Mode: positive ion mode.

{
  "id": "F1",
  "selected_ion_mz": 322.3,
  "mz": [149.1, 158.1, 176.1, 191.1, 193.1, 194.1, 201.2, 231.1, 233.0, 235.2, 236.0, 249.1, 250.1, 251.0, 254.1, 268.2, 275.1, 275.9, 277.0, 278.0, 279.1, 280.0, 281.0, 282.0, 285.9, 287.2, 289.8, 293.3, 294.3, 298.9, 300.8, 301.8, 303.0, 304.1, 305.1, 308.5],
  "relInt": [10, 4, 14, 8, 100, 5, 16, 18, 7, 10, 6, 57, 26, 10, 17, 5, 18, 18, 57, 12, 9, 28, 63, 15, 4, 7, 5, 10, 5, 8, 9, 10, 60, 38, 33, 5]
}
Best ion formula, uncertain: C17H40NO4+. The call may need more than this one scan. tR 602 s. Collision energy 35.

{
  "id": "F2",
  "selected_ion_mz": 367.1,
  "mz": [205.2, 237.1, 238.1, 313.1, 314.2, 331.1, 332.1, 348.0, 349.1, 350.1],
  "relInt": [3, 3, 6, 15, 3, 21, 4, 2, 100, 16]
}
Best ion formula, uncertain: C18H23O8+. The call may need more than this one scan. tR 730 s. Collision energy 35.

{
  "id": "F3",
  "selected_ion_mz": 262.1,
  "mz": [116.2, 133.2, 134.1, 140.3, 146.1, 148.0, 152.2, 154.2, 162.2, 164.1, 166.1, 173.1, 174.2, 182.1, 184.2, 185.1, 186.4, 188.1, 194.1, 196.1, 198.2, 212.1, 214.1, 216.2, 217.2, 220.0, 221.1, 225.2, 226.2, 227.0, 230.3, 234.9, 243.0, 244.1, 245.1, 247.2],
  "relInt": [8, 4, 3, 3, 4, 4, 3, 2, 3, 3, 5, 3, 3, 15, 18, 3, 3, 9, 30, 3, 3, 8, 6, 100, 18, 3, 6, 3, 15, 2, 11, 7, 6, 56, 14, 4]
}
Best ion formula, uncertain: C11H20NO6+. The call may need more than this one scan. tR 612 s. Collision energy 35.

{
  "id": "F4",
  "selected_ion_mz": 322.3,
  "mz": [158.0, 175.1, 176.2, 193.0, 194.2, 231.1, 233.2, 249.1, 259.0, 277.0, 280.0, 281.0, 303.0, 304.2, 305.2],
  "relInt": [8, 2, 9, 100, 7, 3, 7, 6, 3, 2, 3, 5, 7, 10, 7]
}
Best ion formula, uncertain: C17H40NO4+. The call may need more than this one scan. tR 716 s. Collision energy 35.

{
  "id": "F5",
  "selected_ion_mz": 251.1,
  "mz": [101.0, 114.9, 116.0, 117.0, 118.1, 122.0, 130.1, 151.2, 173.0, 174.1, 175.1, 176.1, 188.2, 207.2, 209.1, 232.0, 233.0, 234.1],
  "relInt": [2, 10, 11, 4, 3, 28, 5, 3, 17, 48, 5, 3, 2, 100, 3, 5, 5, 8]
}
Best ion formula, uncertain: C8H15N2O5S+. The call may need more than this one scan. tR 629 s. Collision energy 35.

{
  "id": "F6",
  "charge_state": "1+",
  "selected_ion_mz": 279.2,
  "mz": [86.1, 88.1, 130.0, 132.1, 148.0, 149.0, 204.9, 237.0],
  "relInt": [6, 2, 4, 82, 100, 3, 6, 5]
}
Best ion formula, uncertain: C14H24NaO4+. The call may need more than this one scan. tR 780 s. Collision energy 35.

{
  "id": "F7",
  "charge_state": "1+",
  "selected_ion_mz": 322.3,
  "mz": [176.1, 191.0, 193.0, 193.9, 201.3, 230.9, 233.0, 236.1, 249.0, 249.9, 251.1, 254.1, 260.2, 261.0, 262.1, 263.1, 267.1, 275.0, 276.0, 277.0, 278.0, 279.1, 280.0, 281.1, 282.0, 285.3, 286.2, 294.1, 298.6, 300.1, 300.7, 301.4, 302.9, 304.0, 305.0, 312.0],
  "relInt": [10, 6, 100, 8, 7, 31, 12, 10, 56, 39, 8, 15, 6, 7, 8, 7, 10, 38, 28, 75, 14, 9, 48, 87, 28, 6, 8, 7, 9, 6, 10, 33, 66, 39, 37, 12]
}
Best ion formula, uncertain: C17H40NO4+. The call may need more than this one scan. tR 596 s. Collision energy 35.

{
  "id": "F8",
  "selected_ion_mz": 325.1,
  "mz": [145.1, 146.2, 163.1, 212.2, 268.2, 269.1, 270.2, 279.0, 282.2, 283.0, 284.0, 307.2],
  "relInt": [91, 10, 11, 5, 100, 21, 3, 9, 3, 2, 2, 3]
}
Best ion formula, uncertain: C15H21N2O6+. The call may need more than this one scan. tR 968 s. Collision energy 35.

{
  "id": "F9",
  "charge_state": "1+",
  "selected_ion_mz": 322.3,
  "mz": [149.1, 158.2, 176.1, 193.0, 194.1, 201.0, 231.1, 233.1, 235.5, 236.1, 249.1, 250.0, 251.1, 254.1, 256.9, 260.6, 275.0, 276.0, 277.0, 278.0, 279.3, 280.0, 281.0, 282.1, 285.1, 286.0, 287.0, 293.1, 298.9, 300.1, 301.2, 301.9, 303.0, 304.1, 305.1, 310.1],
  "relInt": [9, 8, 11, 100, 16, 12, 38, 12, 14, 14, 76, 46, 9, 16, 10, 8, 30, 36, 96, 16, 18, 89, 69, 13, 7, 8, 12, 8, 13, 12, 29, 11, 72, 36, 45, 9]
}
Best ion formula, uncertain: C17H40NO4+. The call may need more than this one scan. tR 585 s. Collision energy 35.

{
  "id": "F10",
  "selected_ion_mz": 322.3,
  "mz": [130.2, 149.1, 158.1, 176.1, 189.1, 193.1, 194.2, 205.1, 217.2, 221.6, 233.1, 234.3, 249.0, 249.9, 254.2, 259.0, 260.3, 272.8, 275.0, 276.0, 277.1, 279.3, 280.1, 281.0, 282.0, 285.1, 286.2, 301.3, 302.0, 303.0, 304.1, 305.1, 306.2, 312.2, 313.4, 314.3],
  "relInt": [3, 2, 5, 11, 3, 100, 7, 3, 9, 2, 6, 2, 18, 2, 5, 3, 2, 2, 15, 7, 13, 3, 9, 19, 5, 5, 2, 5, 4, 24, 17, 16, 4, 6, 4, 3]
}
Best ion formula, uncertain: C17H40NO4+. The call may need more than this one scan. tR 860 s. Collision energy 35.

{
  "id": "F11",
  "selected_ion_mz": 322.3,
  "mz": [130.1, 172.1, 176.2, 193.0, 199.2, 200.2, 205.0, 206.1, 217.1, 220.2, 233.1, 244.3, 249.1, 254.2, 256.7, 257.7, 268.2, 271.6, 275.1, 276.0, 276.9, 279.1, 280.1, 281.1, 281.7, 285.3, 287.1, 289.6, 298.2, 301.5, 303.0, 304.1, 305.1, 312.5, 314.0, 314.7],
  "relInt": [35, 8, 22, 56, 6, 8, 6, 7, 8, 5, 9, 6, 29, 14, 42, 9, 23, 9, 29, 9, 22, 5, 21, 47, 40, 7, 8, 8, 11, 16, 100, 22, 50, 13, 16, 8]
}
Best ion formula, uncertain: C17H40NO4+. The call may need more than this one scan. tR 973 s. Collision energy 35.

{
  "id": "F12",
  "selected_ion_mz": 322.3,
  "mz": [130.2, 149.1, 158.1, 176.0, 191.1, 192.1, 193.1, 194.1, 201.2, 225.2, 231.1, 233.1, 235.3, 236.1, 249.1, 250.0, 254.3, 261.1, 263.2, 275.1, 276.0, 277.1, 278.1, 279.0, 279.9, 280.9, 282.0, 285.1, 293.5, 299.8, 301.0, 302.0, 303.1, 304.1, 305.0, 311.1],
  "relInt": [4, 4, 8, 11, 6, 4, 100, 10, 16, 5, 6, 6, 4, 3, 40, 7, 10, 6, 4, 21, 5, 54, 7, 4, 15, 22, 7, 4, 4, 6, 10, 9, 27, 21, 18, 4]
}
Best ion formula, uncertain: C17H40NO4+. The call may need more than this one scan. tR 619 s. Collision energy 35.

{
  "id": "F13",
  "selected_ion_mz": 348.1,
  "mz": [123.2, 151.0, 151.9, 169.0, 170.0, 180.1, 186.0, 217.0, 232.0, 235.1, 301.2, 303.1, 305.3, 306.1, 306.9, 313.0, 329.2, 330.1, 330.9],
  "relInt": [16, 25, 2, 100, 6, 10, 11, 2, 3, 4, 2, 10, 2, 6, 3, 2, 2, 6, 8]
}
Best ion formula, uncertain: C15H18N5O5+. The call may need more than this one scan. tR 964 s. Collision energy 35.

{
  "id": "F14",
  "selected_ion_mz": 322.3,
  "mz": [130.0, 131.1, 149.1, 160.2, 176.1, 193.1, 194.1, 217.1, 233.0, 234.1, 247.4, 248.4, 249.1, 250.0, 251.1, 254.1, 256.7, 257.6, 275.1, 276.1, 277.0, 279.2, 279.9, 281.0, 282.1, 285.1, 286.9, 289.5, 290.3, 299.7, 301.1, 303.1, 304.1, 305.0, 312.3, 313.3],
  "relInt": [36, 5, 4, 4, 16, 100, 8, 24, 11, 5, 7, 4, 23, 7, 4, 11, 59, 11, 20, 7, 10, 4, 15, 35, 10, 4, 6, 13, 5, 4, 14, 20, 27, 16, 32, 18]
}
Best ion formula, uncertain: C17H40NO4+. The call may need more than this one scan. tR 878 s. Collision energy 35.

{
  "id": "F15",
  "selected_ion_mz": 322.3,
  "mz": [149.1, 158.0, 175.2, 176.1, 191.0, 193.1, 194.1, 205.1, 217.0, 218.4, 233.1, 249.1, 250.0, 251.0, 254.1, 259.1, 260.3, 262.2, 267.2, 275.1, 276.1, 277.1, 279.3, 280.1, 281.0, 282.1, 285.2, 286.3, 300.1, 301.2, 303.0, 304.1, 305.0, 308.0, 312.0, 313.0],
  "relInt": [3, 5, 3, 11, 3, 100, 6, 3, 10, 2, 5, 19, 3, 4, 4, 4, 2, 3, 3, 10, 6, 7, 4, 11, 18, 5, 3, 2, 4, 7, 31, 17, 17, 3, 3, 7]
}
Best ion formula, uncertain: C17H40NO4+. The call may need more than this one scan. tR 866 s. Collision energy 35.

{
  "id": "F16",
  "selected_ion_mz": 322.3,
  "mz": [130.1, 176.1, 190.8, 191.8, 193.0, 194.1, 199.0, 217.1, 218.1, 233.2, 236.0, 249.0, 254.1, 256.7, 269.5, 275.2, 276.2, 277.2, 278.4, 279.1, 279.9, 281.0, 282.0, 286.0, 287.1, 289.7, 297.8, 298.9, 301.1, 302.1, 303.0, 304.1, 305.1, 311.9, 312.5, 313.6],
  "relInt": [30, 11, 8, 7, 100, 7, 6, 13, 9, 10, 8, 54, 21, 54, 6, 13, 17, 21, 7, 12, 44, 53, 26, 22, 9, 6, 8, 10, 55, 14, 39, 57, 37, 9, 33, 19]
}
Best ion formula, uncertain: C17H40NO4+. The call may need more than this one scan. tR 985 s. Collision energy 35.

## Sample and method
Organism listed for the study: Lotus japonicus
Acquired on: LTQ-FT (Thermo Fisher Scientific)
Sample metadata: ecotype: MG-20; tissue: leaf; organism: Lotus japonicus
Study: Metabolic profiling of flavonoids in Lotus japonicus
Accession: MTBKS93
